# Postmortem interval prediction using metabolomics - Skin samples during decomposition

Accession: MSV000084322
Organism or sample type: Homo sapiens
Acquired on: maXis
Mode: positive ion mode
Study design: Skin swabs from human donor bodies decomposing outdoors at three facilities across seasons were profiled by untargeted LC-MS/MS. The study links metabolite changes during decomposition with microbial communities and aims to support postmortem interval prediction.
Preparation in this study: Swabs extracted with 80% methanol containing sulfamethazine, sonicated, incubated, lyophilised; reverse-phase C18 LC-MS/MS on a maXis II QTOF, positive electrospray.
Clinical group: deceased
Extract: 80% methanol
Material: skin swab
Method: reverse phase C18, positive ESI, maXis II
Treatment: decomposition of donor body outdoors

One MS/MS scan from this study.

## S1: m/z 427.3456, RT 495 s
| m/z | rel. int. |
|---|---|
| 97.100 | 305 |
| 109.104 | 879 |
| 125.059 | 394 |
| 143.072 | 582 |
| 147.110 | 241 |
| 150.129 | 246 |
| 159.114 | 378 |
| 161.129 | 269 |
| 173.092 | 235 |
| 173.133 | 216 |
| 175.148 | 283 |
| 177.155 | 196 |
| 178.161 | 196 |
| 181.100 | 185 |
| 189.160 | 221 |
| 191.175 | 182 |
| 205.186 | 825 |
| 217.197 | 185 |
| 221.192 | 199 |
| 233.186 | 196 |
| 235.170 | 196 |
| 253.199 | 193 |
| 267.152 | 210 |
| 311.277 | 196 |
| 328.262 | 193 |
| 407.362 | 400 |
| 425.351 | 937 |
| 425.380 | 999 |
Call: Ion formula probably C25H47O5+. A better scan would help confirm this. Some main peaks are unassigned, so the spectrum may be mixed.
